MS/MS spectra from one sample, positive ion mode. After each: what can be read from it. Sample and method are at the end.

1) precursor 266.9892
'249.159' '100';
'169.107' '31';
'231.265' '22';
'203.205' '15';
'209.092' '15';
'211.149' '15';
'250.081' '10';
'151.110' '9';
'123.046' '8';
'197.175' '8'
Likely inorganic or metal-containing ion. This scan alone may not settle the call. Estimated probability 0.78. RT = 62.7 min

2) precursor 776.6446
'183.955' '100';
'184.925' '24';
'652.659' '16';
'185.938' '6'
Tentative composition C44H89NO7P+. The selected precursor is its M+2 isotope peak. RT = 62.7 min

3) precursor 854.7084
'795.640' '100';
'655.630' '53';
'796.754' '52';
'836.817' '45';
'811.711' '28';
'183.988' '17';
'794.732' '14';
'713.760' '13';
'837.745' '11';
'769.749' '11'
Tentative composition C47H98N3NaO6P+. Another ion of the same compound would help confirm this. RT = 62.8 min

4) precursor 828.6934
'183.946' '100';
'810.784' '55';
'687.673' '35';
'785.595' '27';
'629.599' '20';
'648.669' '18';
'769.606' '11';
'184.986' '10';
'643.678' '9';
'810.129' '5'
Tentative composition C48H94NO9+. This scan alone may not settle the call. Much of the strong signal is not assigned to this ion. RT = 62.8 min

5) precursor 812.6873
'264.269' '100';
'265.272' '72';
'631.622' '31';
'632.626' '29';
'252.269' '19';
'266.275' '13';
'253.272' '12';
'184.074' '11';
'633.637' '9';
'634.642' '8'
Likely the lipid HexCer 42:2;O2 (C48H91NO8, [M+H]+). The selected precursor is its M+2 isotope peak. Estimated probability 0.72. RT = 62.8 min

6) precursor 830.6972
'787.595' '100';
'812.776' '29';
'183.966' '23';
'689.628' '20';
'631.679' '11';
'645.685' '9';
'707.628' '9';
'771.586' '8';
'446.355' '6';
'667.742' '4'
Tentative composition C48H97NO7P+. This scan alone may not settle the call. Much of the strong signal is not assigned to this ion. RT = 62.8 min

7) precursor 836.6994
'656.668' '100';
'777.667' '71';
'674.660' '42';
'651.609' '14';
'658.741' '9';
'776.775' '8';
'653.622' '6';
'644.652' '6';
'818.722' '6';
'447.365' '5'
A weak lead: HexCer 44:3;O2, C50H93NO8, [M+H]+. This scan alone may not settle the call. Estimated probability 0.60. RT = 62.9 min.
Peak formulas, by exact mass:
653.622 C45H81O2+ (loss of C5H13NO6)
656.668 C45H86NO+ (loss of C5H8O7)
674.660 C48H84N+ (loss of C2H10O8)

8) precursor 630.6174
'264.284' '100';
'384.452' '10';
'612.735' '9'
Tentative composition C42H80NO2+. This scan alone may not settle the call. Much of the strong signal is not assigned to this ion. RT = 62.9 min

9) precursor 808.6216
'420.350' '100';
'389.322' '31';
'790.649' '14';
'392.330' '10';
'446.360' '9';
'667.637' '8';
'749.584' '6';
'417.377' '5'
Tentative composition C47H87NO7P+. This scan alone may not settle the call. Estimated probability 0.70. RT = 63.0 min.
Peak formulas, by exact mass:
389.322 C29H41+
667.637 C46H83O2+ (loss of CH4NO5P)
749.584 C45H82O6P+ (loss of C2H5NO)

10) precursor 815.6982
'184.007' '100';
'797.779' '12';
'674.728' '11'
Tentative composition C47H96N2O6P+. This scan alone may not settle the call. RT = 63.1 min

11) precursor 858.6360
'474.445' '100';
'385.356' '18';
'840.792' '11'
Composition C51H89NO7P+; not identified further. This scan alone may not settle the call. RT = 63.1 min

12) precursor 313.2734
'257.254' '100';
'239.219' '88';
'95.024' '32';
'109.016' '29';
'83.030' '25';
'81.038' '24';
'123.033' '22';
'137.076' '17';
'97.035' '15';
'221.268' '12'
Tentative composition C19H37O3+. This scan alone may not settle the call. Much of the strong signal is not assigned to this ion. RT = 63.1 min

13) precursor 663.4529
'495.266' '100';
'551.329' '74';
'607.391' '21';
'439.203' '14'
[M+H]+ of C42H63O4P; probably Tris(2,4-di-tert-butylphenyl)phosphate, CC(C)(C)c1ccc(OP(=O)(Oc2ccc(C(C)(C)C)cc2C(C)(C)C)Oc2ccc(C(C)(C)C)cc2C(C)(C)C)c(C(C)(C)C)c1 or a near isomer. Class: Organic phosphoric acids and derivatives. Estimated probability 0.75. RT = 63.2 min.
Peak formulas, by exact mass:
439.203 C26H32O4P+
495.266 C30H40O4P+ (loss of C12H24)
551.329 C34H48O4P+ (loss of C8H16)
607.391 C38H56O4P+ (loss of C4H8)
Structure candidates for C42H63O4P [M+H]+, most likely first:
Tris(2,4-di-tert-butylphenyl)phosphate, CC(C)(C)c1ccc(OP(=O)(Oc2ccc(C(C)(C)C)cc2C(C)(C)C)Oc2ccc(C(C)(C)C)cc2C(C)(C)C)c(C(C)(C)C)c1 (40%)
tris(3,5-ditert-butylphenyl) phosphate, CC(C)(C)c1cc(OP(=O)(Oc2cc(C(C)(C)C)cc(C(C)(C)C)c2)Oc2cc(C(C)(C)C)cc(C(C)(C)C)c2)cc(C(C)(C)C)c1 (4%)
other (56%)

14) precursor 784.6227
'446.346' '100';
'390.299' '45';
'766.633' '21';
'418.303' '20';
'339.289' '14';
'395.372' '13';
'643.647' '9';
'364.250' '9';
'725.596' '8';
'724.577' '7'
Composition C45H87NO7P+; not identified further. This scan alone may not settle the call. RT = 63.2 min

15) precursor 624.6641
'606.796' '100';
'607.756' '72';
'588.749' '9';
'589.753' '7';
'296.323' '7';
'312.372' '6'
Tentative composition C41H86NO2+. This scan alone may not settle the call. RT = 63.3 min

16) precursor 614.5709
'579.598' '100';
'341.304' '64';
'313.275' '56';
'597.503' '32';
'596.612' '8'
Tentative composition C37H76NO5+. This scan alone may not settle the call. RT = 63.3 min

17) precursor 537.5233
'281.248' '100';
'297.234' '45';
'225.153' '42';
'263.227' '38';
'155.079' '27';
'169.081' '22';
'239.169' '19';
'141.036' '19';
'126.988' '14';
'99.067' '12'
Tentative composition C35H69O3+. Another ion of the same compound would help confirm this. Much of the strong signal is not assigned to this ion. RT = 63.4 min

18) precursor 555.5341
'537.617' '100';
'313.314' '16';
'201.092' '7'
Tentative composition C35H71O4+. This scan alone may not settle the call. Much of the strong signal is not assigned to this ion. RT = 63.4 min

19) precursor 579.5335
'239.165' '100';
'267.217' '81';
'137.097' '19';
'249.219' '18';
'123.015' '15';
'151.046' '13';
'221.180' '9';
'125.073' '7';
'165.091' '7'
Composition C37H71O4+; not identified further. This scan alone may not settle the call. RT = 63.4 min

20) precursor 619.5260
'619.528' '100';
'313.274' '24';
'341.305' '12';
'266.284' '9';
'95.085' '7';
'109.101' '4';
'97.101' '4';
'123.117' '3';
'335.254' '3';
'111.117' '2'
C37H72NaO5+; most likely C37H72O5 as [M+Na]+. No structure assigned. Class: Glycerolipids. Estimated probability 0.85. RT = 63.4 min.
Peak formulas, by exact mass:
95.085 C7H11+
97.101 C7H13+
109.101 C8H13+
111.117 C8H15+
123.117 C9H15+
313.274 C19H37O3+
335.254 C19H36NaO3+
341.305 C21H41O3+
619.528 precursor

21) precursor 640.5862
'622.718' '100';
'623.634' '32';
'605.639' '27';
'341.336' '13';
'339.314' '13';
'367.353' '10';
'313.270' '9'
Likely inorganic or metal-containing ion. Estimated probability 0.80. RT = 63.5 min

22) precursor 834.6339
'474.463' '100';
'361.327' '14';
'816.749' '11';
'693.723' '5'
Composition C49H89NO7P+; not identified further. This scan alone may not settle the call. RT = 63.5 min

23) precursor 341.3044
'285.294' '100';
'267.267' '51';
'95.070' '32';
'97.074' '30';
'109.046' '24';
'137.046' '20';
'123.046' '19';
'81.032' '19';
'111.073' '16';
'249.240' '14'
Tentative composition C21H41O3+. RT = 63.5 min

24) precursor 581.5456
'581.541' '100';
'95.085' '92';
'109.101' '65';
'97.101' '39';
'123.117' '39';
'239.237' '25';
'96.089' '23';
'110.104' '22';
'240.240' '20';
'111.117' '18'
Likely inorganic or metal-containing ion. This scan alone may not settle the call. Estimated probability 0.56. RT = 63.5 min

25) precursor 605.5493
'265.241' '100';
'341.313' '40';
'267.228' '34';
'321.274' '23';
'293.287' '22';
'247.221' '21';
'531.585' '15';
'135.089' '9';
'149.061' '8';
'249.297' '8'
Tentative composition C39H73O4+. This scan alone may not settle the call. RT = 63.6 min

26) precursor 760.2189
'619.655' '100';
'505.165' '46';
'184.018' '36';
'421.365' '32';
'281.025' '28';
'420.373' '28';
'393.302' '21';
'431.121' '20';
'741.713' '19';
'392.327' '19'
Likely siloxane background ion. This scan alone may not settle the call. Estimated probability 0.93. RT = 63.6 min

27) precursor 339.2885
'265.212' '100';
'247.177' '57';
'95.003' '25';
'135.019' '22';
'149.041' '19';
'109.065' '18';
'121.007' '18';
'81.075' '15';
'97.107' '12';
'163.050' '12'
Tentative composition C21H39O3+. This scan alone may not settle the call. Much of the strong signal is not assigned to this ion. RT = 63.6 min

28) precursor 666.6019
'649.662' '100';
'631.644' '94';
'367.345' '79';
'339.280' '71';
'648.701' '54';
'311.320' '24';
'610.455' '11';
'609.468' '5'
Tentative composition C41H80NO5+. This scan alone may not settle the call. Much of the strong signal is not assigned to this ion. RT = 63.7 min

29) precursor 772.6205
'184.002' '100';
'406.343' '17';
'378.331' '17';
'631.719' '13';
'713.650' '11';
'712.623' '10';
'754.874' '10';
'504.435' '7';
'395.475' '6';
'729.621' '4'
Tentative composition C44H87NO7P+. RT = 63.8 min

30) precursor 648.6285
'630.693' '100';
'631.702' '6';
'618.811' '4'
Composition C42H82NO3+; not identified further. This scan alone may not settle the call. Much of the strong signal is not assigned to this ion. RT = 63.9 min

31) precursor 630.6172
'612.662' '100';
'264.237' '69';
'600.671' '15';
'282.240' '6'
Composition C42H80NO2+; not identified further. This scan alone may not settle the call. Much of the strong signal is not assigned to this ion. RT = 64.0 min

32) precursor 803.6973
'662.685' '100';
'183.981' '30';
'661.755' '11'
Likely the lipid PE-Cer 44:0;O2 (C46H95N2O6P, [M+H]+). Estimated probability 0.81. RT = 64.0 min

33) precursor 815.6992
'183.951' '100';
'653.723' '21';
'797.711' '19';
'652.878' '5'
Tentative composition C47H96N2O6P+. This scan alone may not settle the call. Much of the strong signal is not assigned to this ion. RT = 64.1 min

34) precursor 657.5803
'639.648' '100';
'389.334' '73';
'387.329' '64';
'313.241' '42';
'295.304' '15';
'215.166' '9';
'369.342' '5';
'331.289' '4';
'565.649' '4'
Composition C43H77O4+; not identified further. This scan alone may not settle the call. Much of the strong signal is not assigned to this ion. RT = 64.2 min

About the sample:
Source: Homo sapiens
Instrument: LTQ Orbitrap Velos
Treatment: MERS-CoV expressing RFP infection
Material: Calu-3 2B4 cells
Time: 0 hours
Method: lipidomics, positive mode
Project: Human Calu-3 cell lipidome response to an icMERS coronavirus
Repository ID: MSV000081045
